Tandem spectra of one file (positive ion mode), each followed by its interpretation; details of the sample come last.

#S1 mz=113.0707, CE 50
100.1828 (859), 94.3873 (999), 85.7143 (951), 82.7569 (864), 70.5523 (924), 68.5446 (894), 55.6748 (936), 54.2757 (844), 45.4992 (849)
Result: Ion formula C5H9N2O+; adduct and structure open. A better scan would help confirm this. Much of the strong signal is not assigned to this ion. The spectrum may be mixed. Eluted at 0.1 min.

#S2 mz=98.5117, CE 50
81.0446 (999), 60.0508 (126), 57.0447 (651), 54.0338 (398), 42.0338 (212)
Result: Unknown. The spectrum may be mixed. Eluted at 0.1 min.

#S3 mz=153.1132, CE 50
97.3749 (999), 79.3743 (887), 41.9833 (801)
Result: Tentative composition C7H13N4+. This ion alone may not settle the call. Much of the strong signal is not assigned to this ion. The spectrum may be mixed. Eluted at 0.1 min.

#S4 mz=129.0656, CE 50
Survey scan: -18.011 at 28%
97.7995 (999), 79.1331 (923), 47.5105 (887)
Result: Ion formula C5H9N2O2+; adduct and structure open. A better scan would help confirm this. Much of the strong signal is not assigned to this ion. Eluted at 0.1 min.

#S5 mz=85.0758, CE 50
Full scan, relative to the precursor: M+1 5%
85.0761 (206, C4H9N2+ (precursor)), 77.6658 (27), 76.1624 (28), 46.5474 (26), 44.0494 (999, C2H6N+ (C2H3N lost)), 42.0338 (509, C2H4N+ (C2H5N lost))
Result: Ion formula C4H9N2+; adduct and structure open. Estimated probability 0.98. Eluted at 0.1 min.

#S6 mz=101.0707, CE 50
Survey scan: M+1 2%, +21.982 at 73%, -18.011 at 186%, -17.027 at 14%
69.0391 (84), 65.5615 (85), 59.0604 (999, C2H7N2+ (C2H2O lost)), 51.5471 (86), 50.0043 (85), 42.2977 (98)
Result: Ion formula C4H9N2O+; adduct and structure open. Estimated probability 0.98. Eluted at 0.1 min.

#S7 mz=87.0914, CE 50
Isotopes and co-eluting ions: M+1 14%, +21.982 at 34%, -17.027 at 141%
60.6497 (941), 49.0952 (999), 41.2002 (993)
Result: Tentative composition C4H11N2+. A better scan would help confirm this. Much of the strong signal is not assigned to this ion. Eluted at 0.2 min.

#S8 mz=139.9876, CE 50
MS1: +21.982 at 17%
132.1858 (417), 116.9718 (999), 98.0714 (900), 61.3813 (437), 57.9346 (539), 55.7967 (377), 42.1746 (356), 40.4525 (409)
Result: Reads as inorganic or metal-containing ion. A better scan would help confirm this. Estimated probability 0.78. Eluted at 0.2 min.

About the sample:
MS platform: Thermo Orbitrap Exploris 240
Run type: blank
Study: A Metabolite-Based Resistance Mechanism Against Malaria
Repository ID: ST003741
